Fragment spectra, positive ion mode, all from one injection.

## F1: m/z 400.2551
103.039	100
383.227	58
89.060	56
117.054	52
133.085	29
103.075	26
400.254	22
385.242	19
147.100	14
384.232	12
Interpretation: Best ion formula, uncertain: C17H38NO9+. (p = 0.63). Elutes at 2.6 min. Energy setting: 20.
Possible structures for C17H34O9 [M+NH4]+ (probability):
CCOCCOCCOCCOCCOCCOCCOCC(=O)OC, p=0.18
CCOC(=O)COCCOCCOCCOCCOCCOCCOC, p=0.06
none of these, p=0.76
Peak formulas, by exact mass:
400.254 C17H38NO9+ precursor
383.227 C17H35O9+ (loss of NH3)
147.100 C7H15O3+
133.085 C6H13O3+
117.054 C5H9O3+
103.075 C5H11O2+
103.039 C4H7O3+
89.060 C4H9O2+

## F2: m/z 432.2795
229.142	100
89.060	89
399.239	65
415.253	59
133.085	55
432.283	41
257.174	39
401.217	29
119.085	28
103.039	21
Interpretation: [M+NH4]+ of C18H38O10, probably Nonaethylene glycol, OCCOCCOCCOCCOCCOCCOCCOCCOCCO. This scan alone may not settle the call. (p = 0.72). Elutes at 2.6 min. Energy setting: 20.
Possible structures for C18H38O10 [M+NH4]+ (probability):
Nonaethylene glycol, OCCOCCOCCOCCOCCOCCOCCOCCOCCO, p=0.72
none of these, p=0.28
Peak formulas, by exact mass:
432.283 C18H42NO10+ precursor
415.253 C18H39O10+ (loss of NH3)
229.142 C12H21O4+
133.085 C6H13O3+
119.085 C9H11+
103.039 C4H7O3+
89.060 C4H9O2+

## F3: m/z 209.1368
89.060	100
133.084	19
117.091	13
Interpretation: Ion formula C9H21O5+; adduct and structure open. (p = 0.99). Elutes at 2.6 min. Energy setting: 20.
Possible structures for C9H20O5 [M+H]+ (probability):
COCCOCCOCCOCCO, p=0.11
none of these, p=0.89
Peak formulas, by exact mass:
133.084 C6H13O3+ (loss of C3H8O2)
117.091 C6H13O2+ (loss of C3H8O3)
89.060 C4H9O2+

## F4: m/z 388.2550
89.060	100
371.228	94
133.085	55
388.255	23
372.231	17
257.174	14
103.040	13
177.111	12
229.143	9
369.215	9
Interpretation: [M+NH4]+ of C16H34O9, probably Octaethylene glycol, OCCOCCOCCOCCOCCOCCOCCOCCO. Likely class: Organooxygen compounds. (p = 0.89). Elutes at 2.6 min. Energy setting: 20.
Possible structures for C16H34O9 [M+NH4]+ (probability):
Octaethylene glycol, OCCOCCOCCOCCOCCOCCOCCOCCO, p=0.89
none of these, p=0.11
Peak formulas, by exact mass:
388.255 C16H38NO9+ precursor
371.228 C16H35O9+ (loss of NH3)
257.174 C14H25O4+
177.111 C8H17O4+
133.085 C6H13O3+
103.040 C4H7O3+
89.060 C4H9O2+

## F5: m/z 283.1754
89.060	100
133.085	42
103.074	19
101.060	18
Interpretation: Tentatively Hexaethylene glycol, OCCOCCOCCOCCOCCOCCO (C12H26O7, [M+H]+). Likely class: Organooxygen compounds. (p = 0.68). Elutes at 2.7 min. Energy setting: 20.
Possible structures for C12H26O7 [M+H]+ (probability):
Hexaethylene glycol, OCCOCCOCCOCCOCCOCCO, p=0.68
none of these, p=0.32
Peak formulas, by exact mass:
133.085 C6H13O3+
103.074 C5H11O2+
101.060 C5H9O2+
89.060 C4H9O2+

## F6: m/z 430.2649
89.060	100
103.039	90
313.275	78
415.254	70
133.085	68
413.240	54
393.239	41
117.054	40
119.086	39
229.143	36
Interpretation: Best ion formula, uncertain: C18H40NO10+. This spectrum alone may not be enough to confirm it. (p = 0.69). Elutes at 2.7 min. Energy setting: 20.
Peak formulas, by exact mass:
413.240 C18H37O10+ (loss of NH3)
229.143 C12H21O4+
133.085 C6H13O3+
119.086 C9H11+
117.054 C5H9O3+
103.039 C4H7O3+
89.060 C4H9O2+

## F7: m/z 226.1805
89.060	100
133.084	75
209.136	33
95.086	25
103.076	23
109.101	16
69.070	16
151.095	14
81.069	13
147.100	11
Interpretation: Best ion formula, uncertain: C13H24NO2+. (p = 0.69). Elutes at 2.7 min. Energy setting: 20.
Peak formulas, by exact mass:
109.101 C8H13+
103.076 C5H11O2+
95.086 C7H11+
81.069 C6H9+
69.070 C5H9+

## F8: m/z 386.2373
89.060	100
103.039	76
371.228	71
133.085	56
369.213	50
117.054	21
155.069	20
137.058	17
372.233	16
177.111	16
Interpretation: Best ion formula, uncertain: C16H36NO9+. This spectrum alone may not be enough to confirm it. (p = 0.82). Elutes at 2.7 min. Energy setting: 20.
Peak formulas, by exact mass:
369.213 C16H33O9+ (loss of NH3)
177.111 C8H17O4+
155.069 C8H11O3+
137.058 C8H9O2+
133.085 C6H13O3+
117.054 C5H9O3+
103.039 C4H7O3+
89.060 C4H9O2+

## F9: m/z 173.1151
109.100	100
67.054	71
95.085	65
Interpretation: Best ion formula, uncertain: C9H17O3+. (p = 0.51). Elutes at 2.7 min. Energy setting: 20.
Possible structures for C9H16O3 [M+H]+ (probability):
Hexacyclonate, O=C(O)CC1(CO)CCCCC1, p=0.39
none of these, p=0.61
Peak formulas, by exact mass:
109.100 C8H13+ (loss of CH2O2 + H2O)
95.085 C7H11+ (loss of C2H6O3)
67.054 C5H7+

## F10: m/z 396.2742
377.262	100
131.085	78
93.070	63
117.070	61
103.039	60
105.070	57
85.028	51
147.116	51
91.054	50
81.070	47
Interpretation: Ion formula C22H38NO5+; adduct and structure open. (p = 0.97). Elutes at 2.8 min. Energy setting: 20.
Peak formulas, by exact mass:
147.116 C11H15+
131.085 C10H11+
117.070 C9H9+
105.070 C8H9+
103.039 C4H7O3+
93.070 C7H9+
91.054 C7H7+
85.028 C4H5O2+
81.070 C6H9+

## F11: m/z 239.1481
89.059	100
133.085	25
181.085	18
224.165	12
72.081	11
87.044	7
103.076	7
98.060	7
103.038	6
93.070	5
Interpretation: [M+H]+ of C10H22O6; probably pentaethylene glycol, OCCOCCOCCOCCOCCO or a near isomer. (p = 0.71). Elutes at 2.8 min. Energy setting: 20.
Possible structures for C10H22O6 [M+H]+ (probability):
pentaethylene glycol, OCCOCCOCCOCCOCCO, p=0.50
none of these, p=0.50
Peak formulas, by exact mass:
133.085 C6H13O3+
103.076 C5H11O2+
103.038 C4H7O3+
93.070 C7H9+
89.059 C4H9O2+
87.044 C4H7O2+

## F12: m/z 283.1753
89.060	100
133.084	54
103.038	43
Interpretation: Ion formula C12H27O7+; adduct and structure open. (p = 1.00). Elutes at 2.8 min. Energy setting: 20.
Possible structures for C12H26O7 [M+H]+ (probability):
Hexaethylene glycol, OCCOCCOCCOCCOCCOCCO, p=0.44
none of these, p=0.56
Peak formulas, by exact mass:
133.084 C6H13O3+
103.038 C4H7O3+
89.060 C4H9O2+

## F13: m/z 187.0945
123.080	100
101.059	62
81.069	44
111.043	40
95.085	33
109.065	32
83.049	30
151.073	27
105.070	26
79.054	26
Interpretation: Ion C9H15O4+, likely [M+H]+ of C9H14O4; structure open. (p = 0.84). Elutes at 2.8 min. Energy setting: 20.
Peak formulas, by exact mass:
151.073 C9H11O2+ (loss of 2 H2O)
123.080 C8H11O+ (loss of CH2O2 + H2O)
111.043 C6H7O2+ (loss of C3H8O2)
109.065 C7H9O+ (loss of C2H6O3)
105.070 C8H9+ (loss of CH6O4)
101.059 C5H9O2+ (loss of C4H6O2)
95.085 C7H11+ (loss of C2H4O4)
83.049 C5H7O+
81.069 C6H9+
79.054 C6H7+

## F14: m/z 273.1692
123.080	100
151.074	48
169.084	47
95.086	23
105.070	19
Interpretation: Best ion formula, uncertain: C14H25O5+. This scan alone may not settle the call. (p = 0.72). Elutes at 2.9 min. Energy setting: 20.
Peak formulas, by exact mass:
169.084 C9H13O3+
123.080 C8H11O+
105.070 C8H9+
95.086 C7H11+

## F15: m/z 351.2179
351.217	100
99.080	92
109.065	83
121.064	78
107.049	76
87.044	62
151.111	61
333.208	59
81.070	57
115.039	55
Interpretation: Ion C20H31O5+, likely [M+H]+ of C20H30O5; structure open. (p = 0.79). Elutes at 3.0 min. Energy setting: 20.
Peak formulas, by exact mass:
351.217 C20H31O5+ precursor
333.208 C20H29O4+ (loss of H2O)
151.111 C10H15O+
121.064 C8H9O+
115.039 C5H7O3+
109.065 C7H9O+
107.049 C7H7O+
99.080 C6H11O+
87.044 C4H7O2+
81.070 C6H9+

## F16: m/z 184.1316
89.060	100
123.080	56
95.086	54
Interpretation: Best ion formula, uncertain: C10H18NO2+. (p = 0.60). Elutes at 3.0 min. Energy setting: 20.
Peak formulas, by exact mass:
123.080 C8H11O+ (loss of C2H7NO)
95.086 C7H11+ (loss of C3H7NO2)

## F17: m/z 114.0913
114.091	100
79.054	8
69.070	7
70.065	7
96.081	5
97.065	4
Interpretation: Ion C6H12NO+, likely [M+H]+ of C6H11NO; structure open. (p = 0.77). Elutes at 3.0 min. Energy setting: 20.
Possible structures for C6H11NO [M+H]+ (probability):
Caprolactam, OC1=NCCCCC1, p=0.32
none of these, p=0.68
Peak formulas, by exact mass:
114.091 C6H12NO+ precursor
97.065 C6H9O+ (loss of NH3)
96.081 C6H10N+ (loss of H2O)
79.054 C6H7+ (loss of H2O + NH3)
70.065 C4H8N+ (loss of C2H4O)
69.070 C5H9+ (loss of CH3NO)

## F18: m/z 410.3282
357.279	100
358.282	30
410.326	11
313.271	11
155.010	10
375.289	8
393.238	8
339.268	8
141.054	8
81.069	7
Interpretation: [M+NH4]+ of C24H40O4; probably ChenoDeoxyCholic acid, CC(CCC(=O)O)C1CCC2C3C(O)CC4CC(O)CCC4(C)C3CCC12C or a near isomer. Likely class: Steroids and steroid derivatives. (p = 0.75). Elutes at 3.0 min. Energy setting: 20.
Possible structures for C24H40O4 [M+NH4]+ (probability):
Deoxycholic acid, CC(CCC(=O)O)C1CCC2C3CCC4CC(O)CCC4(C)C3CC(O)C12C, p=0.20
Hyodeoxycholic acid, CC(CCC(=O)O)C1CCC2C3CC(O)C4CC(O)CCC4(C)C3CCC12C, p=0.12
ChenoDeoxyCholic acid, CC(CCC(=O)O)C1CCC2C3C(O)CC4CC(O)CCC4(C)C3CCC12C, p=0.08
11beta,12beta-Dihydroxy-5beta-cholan-24-oic Acid, CC(CCC(=O)O)C1CCC2C3CCC4CCCCC4(C)C3C(O)C(O)C12C, p=0.07
CC(CCC(=O)O)C1CCC2C3CCC4CC(O)CCC4(C)C3C(O)CC12C, p=0.06
none of these, p=0.47
Peak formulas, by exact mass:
410.326 C24H44NO4+ precursor
375.289 C24H39O3+ (loss of H2O + NH3)
357.279 C24H37O2+ (loss of 2 H2O + NH3)
339.268 C24H35O+ (loss of H9NO3)
313.271 C19H37O3+ (loss of C5H7NO)
141.054 C7H9O3+
81.069 C6H9+

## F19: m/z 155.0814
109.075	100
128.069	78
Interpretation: Tentatively 1-(cyanomethyl)pyrrolidine-2-carboxylic acid, N#CCN1CCCC1C(=O)O (C7H10N2O2, [M+H]+). Likely class: Carboxylic acids and derivatives. This scan alone may not settle the call. (p = 0.67) The spectrum may be mixed. Elutes at 3.0 min. Energy setting: 20.
Possible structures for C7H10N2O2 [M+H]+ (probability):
1-(cyanomethyl)pyrrolidine-2-carboxylic acid, N#CCN1CCCC1C(=O)O, p=0.67
none of these, p=0.33
Peak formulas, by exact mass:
128.069 C6H10NO2+ (loss of HCN)
109.075 C6H9N2+ (loss of CH2O2)

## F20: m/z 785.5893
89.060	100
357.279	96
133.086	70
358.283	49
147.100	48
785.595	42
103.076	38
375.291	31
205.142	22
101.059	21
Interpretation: Best ion formula, uncertain: C48H81O8+. This scan alone may not settle the call. (p = 0.75) The spectrum may be mixed. Elutes at 3.1 min. Energy setting: 20.
Peak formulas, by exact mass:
785.595 C48H81O8+ precursor
375.291 C24H39O3+
357.279 C24H37O2+
205.142 C10H21O4+
147.100 C7H15O3+
103.076 C5H11O2+
101.059 C5H9O2+

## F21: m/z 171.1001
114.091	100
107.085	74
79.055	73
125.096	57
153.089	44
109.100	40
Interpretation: Best ion formula, uncertain: C9H15O3+. This scan alone may not settle the call. (p = 0.74). Elutes at 3.1 min. Energy setting: 20.
Peak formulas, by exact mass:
153.089 C9H13O2+ (loss of H2O)
125.096 C8H13O+ (loss of CH2O2)
109.100 C8H13+ (loss of CH2O3)
107.085 C8H11+ (loss of CH2O2 + H2O)
79.055 C6H7+ (loss of C3H8O3)

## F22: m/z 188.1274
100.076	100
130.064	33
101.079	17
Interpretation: Best ion formula, uncertain: C9H18NO3+. This ion alone may not settle the call. (p = 0.74). Elutes at 3.1 min. Energy setting: 20.

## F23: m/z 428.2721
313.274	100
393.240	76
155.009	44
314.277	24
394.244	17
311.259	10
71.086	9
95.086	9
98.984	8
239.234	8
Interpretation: Ion formula C19H43NO7P+; adduct and structure open. Elutes at 3.1 min. Energy setting: 20.

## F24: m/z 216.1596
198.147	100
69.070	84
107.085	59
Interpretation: Ion formula C11H22NO3+; adduct and structure open. (p = 0.93). Elutes at 3.1 min. Energy setting: 20.
Peak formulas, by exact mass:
198.147 C11H20NO2+ (loss of H2O)
107.085 C8H11+
69.070 C5H9+

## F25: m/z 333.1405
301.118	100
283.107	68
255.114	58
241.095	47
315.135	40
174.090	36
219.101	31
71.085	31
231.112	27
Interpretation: Ion C17H21N2O5+, likely [M+H]+ of C17H20N2O5; structure open. This scan alone may not settle the call. (p = 0.79). Elutes at 3.2 min. Energy setting: 20.
Peak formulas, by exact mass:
315.135 C17H19N2O4+ (loss of H2O)
301.118 C16H17N2O4+ (loss of CH4O)
283.107 C16H15N2O3+ (loss of CH6O2)
255.114 C15H15N2O2+ (loss of C2H6O3)
241.095 C14H13N2O2+ (loss of C3H8O3)
231.112 C13H15N2O2+
219.101 C13H15O3+
174.090 C11H12NO+
71.085 C5H11+

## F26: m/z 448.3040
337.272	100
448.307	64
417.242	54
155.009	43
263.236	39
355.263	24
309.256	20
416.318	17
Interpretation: Best ion formula, uncertain: C26H42NO5+. This ion alone may not settle the call. (p = 0.71). Elutes at 3.2 min. Energy setting: 20.
Peak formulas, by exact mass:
448.307 C26H42NO5+ precursor
355.263 C24H35O2+ (loss of C2H7NO3)
337.272 C21H37O3+
309.256 C23H33+
263.236 C18H31O+

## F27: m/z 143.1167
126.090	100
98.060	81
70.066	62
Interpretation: [M+H]+ of C7H14N2O, probably 1-(3-aminopropyl)pyrrolidin-2-one, NCCCN1CCCC1=O. Likely class: Pyrrolidines. (p = 0.77). Elutes at 3.3 min. Energy setting: 20.
Possible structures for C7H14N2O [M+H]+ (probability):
1-(3-aminopropyl)pyrrolidin-2-one, NCCCN1CCCC1=O, p=0.77
none of these, p=0.23
Peak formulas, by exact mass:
126.090 C7H12NO+ (loss of NH3)
98.060 C5H8NO+ (loss of C2H7N)
70.066 C4H8N+ pyrrolinium (proline/pyrrolidine immonium)

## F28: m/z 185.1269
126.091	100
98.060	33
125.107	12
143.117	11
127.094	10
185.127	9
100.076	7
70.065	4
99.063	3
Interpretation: [M+H]+ of C9H16N2O2, probably N-[3-(2-oxopyrrolidin-1-yl)propyl]acetamide, CC(=O)NCCCN1CCCC1=O. Likely class: Pyrrolidines. (p = 0.78). Elutes at 3.4 min. Energy setting: 20.
Possible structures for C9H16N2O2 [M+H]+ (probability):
N-[3-(2-oxopyrrolidin-1-yl)propyl]acetamide, CC(=O)NCCCN1CCCC1=O, p=0.78
none of these, p=0.22
Peak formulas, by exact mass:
185.127 C9H17N2O2+ precursor
143.117 C7H15N2O+ (loss of C2H2O)
126.091 C7H12NO+ (loss of C2H5NO)
125.107 C7H13N2+ (loss of C2H4O2)
100.076 C5H10NO+ (loss of C4H7NO)
98.060 C5H8NO+ (loss of C4H9NO)
70.065 C4H8N+ pyrrolinium (proline/pyrrolidine immonium)

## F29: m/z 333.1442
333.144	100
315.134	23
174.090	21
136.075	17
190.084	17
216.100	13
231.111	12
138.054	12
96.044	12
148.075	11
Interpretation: Best ion formula, uncertain: C17H21N2O5+. (p = 0.88). Elutes at 3.4 min. Energy setting: 20.
Peak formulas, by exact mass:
333.144 C17H21N2O5+ precursor
315.134 C17H19N2O4+ (loss of H2O)
231.111 C13H15N2O2+
216.100 C13H14NO2+
190.084 C11H12NO2+
174.090 C11H12NO+
148.075 C9H10NO+
138.054 C7H8NO2+
136.075 C8H10NO+
96.044 C5H6NO+

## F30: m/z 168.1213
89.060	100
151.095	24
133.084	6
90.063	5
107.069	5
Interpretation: [M+NH4]+ of C6H14O4, probably Triethylene glycol, OCCOCCOCCO. Likely class: Organooxygen compounds. (p = 0.81). Elutes at 3.4 min. Energy setting: 20.
Possible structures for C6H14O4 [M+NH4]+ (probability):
Triethylene glycol, OCCOCCOCCO, p=0.81
none of these, p=0.19
Peak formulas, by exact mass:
151.095 C6H15O4+ (loss of NH3)
133.084 C6H13O3+ (loss of H2O + NH3)
107.069 C4H11O3+ (loss of C2H7NO)
89.060 C4H9O2+ (loss of C2H9NO2)

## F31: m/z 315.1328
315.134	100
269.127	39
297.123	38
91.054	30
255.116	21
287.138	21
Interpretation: Best ion formula, uncertain: C17H19N2O4+. (p = 0.55). Elutes at 3.4 min. Energy setting: 20.
Peak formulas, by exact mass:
315.134 C17H19N2O4+ precursor
297.123 C17H17N2O3+ (loss of H2O)
287.138 C16H19N2O3+ (loss of CO)
269.127 C16H17N2O2+ (loss of CH2O2)
91.054 C7H7+

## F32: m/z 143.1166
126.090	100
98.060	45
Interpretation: [M+H]+ of C7H14N2O, probably 1-(3-aminopropyl)pyrrolidin-2-one, NCCCN1CCCC1=O. Likely class: Pyrrolidines. (p = 0.75). Elutes at 3.4 min. Energy setting: 20.
Possible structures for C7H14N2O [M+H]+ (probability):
1-(3-aminopropyl)pyrrolidin-2-one, NCCCN1CCCC1=O, p=0.75
none of these, p=0.25
Peak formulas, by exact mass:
126.090 C7H12NO+ (loss of NH3)
98.060 C5H8NO+ (loss of C2H7N)

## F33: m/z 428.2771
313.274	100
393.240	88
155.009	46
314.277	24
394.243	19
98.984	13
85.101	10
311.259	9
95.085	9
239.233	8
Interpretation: Best ion formula, uncertain: C19H43NO7P+. This ion alone may not settle the call. (p = 0.86). Elutes at 3.5 min. Energy setting: 20.
Peak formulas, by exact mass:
393.240 C19H38O6P+ (loss of H2O + NH3)
155.009 C3H8O5P+
98.984 H4O4P+
95.085 C7H11+
85.101 C6H13+

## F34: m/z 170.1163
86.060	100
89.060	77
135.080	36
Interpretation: Best ion formula, uncertain: C9H16NO2+. This scan alone may not settle the call. (p = 0.88). Elutes at 3.6 min. Energy setting: 20.
Peak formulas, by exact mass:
135.080 C9H11O+ (loss of H2O + NH3)
86.060 C4H8NO+ (loss of C5H8O)

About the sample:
Source: Homo sapiens
Instrument: Bruker Impact II QqTOF
Study design: Serum metabolomics of adults with NAFLD-related cirrhosis, grouped as compensated or decompensated at baseline. The study asks whether serum metabolic signatures support gut microbial signatures of hepatic decompensation.
Preparation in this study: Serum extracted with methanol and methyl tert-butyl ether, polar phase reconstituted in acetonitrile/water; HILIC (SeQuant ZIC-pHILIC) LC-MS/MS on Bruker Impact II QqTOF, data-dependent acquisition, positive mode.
This injection: material: serum; method: HILIC; SeQuant ZIC-pHILIC Column; Bruker Impact II QqTOF; clinical group: compensated NAFLD-related cirrhosis
Study: Cirrhosis-related metabolomics study
